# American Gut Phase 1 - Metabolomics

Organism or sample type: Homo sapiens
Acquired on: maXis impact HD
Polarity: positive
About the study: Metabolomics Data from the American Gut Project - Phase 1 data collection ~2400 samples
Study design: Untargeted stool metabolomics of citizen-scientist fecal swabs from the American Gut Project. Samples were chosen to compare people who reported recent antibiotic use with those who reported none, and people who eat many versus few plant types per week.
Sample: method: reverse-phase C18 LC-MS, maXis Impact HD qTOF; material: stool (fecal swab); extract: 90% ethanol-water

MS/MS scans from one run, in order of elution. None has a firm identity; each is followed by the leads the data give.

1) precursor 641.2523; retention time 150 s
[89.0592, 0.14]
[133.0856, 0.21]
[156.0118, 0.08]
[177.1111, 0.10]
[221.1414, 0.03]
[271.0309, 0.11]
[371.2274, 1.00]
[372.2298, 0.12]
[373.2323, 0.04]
Low-mass fragments fit 89.0592 C4H9O2+.

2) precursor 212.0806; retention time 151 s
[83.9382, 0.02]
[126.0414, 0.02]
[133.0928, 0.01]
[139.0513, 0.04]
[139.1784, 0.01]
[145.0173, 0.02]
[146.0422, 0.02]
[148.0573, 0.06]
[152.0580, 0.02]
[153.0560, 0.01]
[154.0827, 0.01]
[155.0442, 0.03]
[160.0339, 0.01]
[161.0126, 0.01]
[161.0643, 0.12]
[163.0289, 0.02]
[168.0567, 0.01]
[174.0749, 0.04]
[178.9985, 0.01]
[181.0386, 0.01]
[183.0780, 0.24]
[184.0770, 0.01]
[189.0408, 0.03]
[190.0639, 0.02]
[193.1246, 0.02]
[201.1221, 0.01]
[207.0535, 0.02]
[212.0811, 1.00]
Best ion formula, uncertain: C12H10N3O+. This scan alone may not settle the call.

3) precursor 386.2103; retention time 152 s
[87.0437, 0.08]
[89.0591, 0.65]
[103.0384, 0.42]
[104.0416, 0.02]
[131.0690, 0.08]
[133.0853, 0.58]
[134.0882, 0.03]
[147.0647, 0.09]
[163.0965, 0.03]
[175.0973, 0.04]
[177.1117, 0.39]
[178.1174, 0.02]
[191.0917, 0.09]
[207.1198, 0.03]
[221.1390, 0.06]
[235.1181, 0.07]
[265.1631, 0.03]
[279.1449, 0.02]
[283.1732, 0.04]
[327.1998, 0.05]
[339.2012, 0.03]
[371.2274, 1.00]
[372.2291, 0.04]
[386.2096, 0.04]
Reads as magnesium adduct ion (MgC13H34N2O9+). This scan alone may not settle the call. Confidence 0.73.

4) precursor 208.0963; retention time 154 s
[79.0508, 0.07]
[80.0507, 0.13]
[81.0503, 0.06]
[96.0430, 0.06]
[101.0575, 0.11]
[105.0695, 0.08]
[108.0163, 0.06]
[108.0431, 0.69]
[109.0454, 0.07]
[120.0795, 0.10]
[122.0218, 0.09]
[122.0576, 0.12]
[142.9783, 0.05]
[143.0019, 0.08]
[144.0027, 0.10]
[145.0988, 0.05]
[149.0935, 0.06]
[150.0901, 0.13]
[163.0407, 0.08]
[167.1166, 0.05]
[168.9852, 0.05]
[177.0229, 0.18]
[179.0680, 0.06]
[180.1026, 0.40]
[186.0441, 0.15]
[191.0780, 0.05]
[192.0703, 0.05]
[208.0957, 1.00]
C11H14NO3+; most likely C11H13NO3 as [M+H]+. No structure assigned.

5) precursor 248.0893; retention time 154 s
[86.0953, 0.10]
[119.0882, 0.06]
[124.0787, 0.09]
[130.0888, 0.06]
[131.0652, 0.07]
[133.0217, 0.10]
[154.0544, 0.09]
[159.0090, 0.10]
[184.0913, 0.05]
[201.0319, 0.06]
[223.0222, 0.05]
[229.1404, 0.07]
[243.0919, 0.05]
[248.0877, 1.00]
Best ion formula, uncertain: C11H15NNaO4+. Another ion of the same compound would help confirm this.

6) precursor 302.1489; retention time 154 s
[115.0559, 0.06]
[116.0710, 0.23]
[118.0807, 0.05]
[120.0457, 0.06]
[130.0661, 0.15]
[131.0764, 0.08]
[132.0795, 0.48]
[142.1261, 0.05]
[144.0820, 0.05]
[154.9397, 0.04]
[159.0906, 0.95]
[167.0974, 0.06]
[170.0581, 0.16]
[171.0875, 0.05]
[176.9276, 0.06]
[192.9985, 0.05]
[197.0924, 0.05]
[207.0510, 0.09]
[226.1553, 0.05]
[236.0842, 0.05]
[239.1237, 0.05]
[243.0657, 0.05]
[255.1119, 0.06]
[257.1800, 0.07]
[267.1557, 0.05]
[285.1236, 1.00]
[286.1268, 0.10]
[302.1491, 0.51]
Tentatively trp-pro, NC(Cc1c[nH]c2ccccc12)C(=O)N1CCCC1C(=O)O or a related isomer (C16H19N3O3, [M+H]+). Confidence 0.52.
Chance of each structure for C16H19N3O3 [M+H]+: trp-pro, NC(Cc1c[nH]c2ccccc12)C(=O)N1CCCC1C(=O)O (0.52); NC(Cc1cc2ccccc2[nH]1)C(=O)N1CCCC1C(=O)O (0.08); none of these (0.40)
Fragment ions: 116.0710 C5H10NO2+; 132.0795 C9H10N+; 159.0906 C10H11N2+; 197.0924 C9H13N2O3+; 255.1119 C15H15N2O2+; 285.1236 C16H17N2O3+; 302.1491 precursor

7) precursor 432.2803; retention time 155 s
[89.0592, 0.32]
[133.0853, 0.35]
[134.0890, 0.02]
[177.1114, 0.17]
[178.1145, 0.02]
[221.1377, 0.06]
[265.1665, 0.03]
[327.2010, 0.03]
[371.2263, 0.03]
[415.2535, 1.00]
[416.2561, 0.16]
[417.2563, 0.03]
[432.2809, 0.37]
Likely Nonaethylene glycol, OCCOCCOCCOCCOCCOCCOCCOCCOCCO (C18H38O10, [M+NH4]+). Confidence 0.87.
Chance of each structure for C18H38O10 [M+NH4]+: Nonaethylene glycol, OCCOCCOCCOCCOCCOCCOCCOCCOCCO (0.87); none of these (0.13)
Fragment ions: 89.0592 C4H9O2+; 221.1377 C10H21O5+; 415.2535 C18H39O10+; 432.2809 precursor

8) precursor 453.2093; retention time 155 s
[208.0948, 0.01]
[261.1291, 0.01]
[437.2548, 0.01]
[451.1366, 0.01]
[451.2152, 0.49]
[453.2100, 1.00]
Composition C18H38KO10+; not identified further. Another ion of the same compound would help confirm this.

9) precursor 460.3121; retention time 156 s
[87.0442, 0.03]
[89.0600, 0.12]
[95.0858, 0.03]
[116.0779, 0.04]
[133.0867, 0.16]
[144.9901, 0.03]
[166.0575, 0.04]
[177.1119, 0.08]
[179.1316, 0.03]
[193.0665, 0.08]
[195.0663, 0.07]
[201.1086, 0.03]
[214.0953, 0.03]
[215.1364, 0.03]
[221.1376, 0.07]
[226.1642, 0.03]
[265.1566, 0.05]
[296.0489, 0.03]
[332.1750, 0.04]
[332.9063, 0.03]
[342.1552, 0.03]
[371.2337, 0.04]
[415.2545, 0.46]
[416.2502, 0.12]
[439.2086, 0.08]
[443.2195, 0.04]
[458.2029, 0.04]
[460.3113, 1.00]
Mass differences fit C2H7N to 415.2545. Low-mass fragments fit 95.0858 C7H11+, 89.0600 C4H9O2+, 87.0442 C4H7O2+. Often a marker: 89.0600 (polyethylene glycol unit); isomers are possible.

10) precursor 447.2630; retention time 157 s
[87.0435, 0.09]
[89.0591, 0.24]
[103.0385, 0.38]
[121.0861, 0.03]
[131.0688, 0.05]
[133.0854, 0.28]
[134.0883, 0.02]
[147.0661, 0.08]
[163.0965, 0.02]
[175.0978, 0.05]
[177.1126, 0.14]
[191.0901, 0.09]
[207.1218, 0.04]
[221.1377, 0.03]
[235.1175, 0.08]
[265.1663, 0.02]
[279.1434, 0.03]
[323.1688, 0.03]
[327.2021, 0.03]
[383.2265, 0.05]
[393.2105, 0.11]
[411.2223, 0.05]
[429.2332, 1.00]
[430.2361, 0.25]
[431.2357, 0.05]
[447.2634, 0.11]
Low-mass fragments fit 103.0385 C4H7O3+, 89.0591 C4H9O2+, 87.0435 C4H7O2+. Often a marker: 89.0591 (polyethylene glycol unit); isomers are possible.

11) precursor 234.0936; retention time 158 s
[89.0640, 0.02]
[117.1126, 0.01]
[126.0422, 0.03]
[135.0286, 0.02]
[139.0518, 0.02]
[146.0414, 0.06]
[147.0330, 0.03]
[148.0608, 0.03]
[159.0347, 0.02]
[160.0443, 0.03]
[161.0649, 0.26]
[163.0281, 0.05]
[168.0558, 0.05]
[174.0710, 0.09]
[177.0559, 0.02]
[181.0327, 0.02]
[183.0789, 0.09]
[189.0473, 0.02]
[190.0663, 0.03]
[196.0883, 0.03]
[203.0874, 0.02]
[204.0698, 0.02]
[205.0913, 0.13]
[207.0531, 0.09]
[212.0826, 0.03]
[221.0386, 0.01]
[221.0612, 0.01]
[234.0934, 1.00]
Mass differences fit C2H4O2 to 174.0710.

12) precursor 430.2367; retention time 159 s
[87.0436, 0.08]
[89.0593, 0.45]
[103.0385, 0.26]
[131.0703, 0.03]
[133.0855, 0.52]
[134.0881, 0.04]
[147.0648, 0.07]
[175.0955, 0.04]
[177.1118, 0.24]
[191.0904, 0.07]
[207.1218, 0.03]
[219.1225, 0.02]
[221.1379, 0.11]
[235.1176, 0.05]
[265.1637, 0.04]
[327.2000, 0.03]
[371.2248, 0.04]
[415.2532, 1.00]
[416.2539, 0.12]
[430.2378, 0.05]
Low-mass fragments fit 103.0385 C4H7O3+, 89.0593 C4H9O2+, 87.0436 C4H7O2+. Often a marker: 89.0593 (polyethylene glycol unit); isomers are possible.

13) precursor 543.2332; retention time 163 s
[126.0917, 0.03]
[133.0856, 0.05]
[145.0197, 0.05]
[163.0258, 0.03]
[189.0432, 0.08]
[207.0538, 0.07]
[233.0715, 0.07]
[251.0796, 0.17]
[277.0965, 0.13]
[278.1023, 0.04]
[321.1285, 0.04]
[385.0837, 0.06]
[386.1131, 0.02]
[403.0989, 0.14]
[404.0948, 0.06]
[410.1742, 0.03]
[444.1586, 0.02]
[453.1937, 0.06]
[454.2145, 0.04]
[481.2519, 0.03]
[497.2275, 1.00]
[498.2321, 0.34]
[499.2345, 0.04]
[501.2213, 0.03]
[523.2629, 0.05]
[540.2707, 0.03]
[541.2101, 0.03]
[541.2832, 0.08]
Mass differences fit CH2O2 to 497.2275.

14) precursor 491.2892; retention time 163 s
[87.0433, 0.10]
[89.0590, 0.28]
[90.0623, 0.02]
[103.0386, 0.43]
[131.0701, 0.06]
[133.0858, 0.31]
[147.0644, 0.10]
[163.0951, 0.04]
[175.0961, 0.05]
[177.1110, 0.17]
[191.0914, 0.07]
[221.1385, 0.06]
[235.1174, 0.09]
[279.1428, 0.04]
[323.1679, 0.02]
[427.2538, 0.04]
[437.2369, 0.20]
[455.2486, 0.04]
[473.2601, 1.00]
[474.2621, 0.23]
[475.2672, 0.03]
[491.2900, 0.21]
Best ion formula, uncertain: C28H44O5P+. This spectrum alone may not be enough to confirm it.

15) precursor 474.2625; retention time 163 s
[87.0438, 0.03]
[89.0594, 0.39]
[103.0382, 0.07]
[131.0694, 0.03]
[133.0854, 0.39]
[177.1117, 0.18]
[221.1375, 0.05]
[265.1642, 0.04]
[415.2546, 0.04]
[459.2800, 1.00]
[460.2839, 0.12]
Low-mass fragments fit 103.0382 C4H7O3+, 89.0594 C4H9O2+. Often a marker: 89.0594 (polyethylene glycol unit); isomers are possible.

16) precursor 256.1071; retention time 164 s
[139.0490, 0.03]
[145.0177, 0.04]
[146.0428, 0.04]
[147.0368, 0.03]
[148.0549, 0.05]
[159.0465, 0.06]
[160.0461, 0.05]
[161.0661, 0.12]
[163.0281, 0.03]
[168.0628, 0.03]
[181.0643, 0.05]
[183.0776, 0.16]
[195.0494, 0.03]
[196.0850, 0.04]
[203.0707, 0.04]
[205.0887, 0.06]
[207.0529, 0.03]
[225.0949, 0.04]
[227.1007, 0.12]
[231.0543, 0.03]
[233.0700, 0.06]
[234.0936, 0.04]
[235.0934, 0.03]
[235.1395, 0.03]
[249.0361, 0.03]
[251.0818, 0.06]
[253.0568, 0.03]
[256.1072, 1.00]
Mass differences fit C2H4O2 to 196.0850.

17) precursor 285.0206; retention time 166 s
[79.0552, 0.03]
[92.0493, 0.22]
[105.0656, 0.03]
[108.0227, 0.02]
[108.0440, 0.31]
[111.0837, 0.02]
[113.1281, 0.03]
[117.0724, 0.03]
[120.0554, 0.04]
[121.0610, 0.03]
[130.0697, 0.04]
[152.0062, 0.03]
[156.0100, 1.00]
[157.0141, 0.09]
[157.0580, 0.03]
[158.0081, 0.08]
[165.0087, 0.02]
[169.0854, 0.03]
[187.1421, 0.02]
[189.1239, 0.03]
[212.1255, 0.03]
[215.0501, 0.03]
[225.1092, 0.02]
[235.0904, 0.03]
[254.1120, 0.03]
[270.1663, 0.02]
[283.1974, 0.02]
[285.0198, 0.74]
Tentatively Sulfaclozine, Nc1ccc(S(=O)(=O)Nc2cncc(Cl)n2)cc1 or a related isomer (C10H9ClN4O2S, [M+H]+). This scan alone may not settle the call. Confidence 0.60.
Chance of each structure for C10H9ClN4O2S [M+H]+: Sulfachloropyridazine, Nc1ccc(S(=O)(=O)Nc2ccc(Cl)nn2)cc1 (0.30); Sulfaclozine, Nc1ccc(S(=O)(=O)Nc2cncc(Cl)n2)cc1 (0.30); none of these (0.40)
Fragment ions: 92.0493 C6H6N+; 108.0440 C6H6NO+; 156.0100 C6H6NO2S+; 285.0198 precursor

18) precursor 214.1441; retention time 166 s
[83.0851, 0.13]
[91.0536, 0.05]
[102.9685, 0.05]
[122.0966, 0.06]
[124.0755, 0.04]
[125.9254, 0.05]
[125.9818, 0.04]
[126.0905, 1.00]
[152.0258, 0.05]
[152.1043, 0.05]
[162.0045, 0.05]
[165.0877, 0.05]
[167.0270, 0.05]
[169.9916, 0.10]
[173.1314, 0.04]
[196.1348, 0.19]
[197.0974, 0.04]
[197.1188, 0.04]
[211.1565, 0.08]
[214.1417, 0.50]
C11H20NO3+; most likely C11H19NO3 as [M+H]+. No structure assigned. This scan alone may not settle the call. Confidence 0.91.
Fragment ions: 83.0851 C6H11+; 91.0536 C7H7+; 122.0966 C8H12N+; 124.0755 C7H10NO+; 126.0905 C7H12NO+; 214.1417 precursor

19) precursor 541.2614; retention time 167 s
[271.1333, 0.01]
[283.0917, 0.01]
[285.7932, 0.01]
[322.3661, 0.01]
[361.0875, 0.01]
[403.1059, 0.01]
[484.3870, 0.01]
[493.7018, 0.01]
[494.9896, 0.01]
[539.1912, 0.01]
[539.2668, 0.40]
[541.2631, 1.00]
Best ion formula, uncertain: C22H46KO12+. Another ion of the same compound would help confirm this.
